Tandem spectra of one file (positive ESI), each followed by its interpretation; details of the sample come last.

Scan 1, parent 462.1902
130.050 (125) [C5H8NO3+]
162.021 (466) [C5H8NO3S+]
177.033 (999)
179.048 (241)
208.115 (72) [C12H18NS+]
230.121 (152) [C11H20NO2S+]
271.153 (68) [C14H23O5+]
295.328 (65)
333.147 (110) [C14H25N2O5S+]
462.193 (86) [C19H32N3O8S+ (precursor)]
Interpretation: Likely formula C19H31N3O8S ([M+H]+, ion C19H32N3O8S+). Likely class: Carboxylic acids and derivatives. Retention time: 198 s.

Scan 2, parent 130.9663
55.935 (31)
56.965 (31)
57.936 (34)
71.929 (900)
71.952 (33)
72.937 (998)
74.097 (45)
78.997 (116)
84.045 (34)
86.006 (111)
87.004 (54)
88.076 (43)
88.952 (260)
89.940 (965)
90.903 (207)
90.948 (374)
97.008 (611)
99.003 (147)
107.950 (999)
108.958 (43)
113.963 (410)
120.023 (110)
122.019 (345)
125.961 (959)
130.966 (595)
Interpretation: Probably not a sample metabolite as such: iron adduct ion, FeC2H5NO2+. Retention time: 200 s.

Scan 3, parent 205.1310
67.978 (25)
84.960 (247)
118.950 (32)
120.981 (40)
146.174 (27)
146.999 (29)
148.899 (29)
178.120 (674) [C9H17NNaO+ (HCN lost)]
182.956 (35)
186.922 (26)
205.131 (999) [C10H18N2NaO+ (precursor)]
Interpretation: Likely formula C10H18N2O ([M+Na]+, ion C10H18N2NaO+). This scan alone may not settle the call. Retention time: 202 s.

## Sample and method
Organism or sample type: Mus musculus
Acquired on: Q Exactive
Study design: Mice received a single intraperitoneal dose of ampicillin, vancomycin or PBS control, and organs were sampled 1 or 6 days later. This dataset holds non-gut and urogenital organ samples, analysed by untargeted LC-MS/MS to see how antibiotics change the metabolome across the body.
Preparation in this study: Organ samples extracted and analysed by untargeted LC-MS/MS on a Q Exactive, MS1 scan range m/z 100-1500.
This injection: sex: female; material: brain
Project: ABX 3D Mouse Plates 22-28
MassIVE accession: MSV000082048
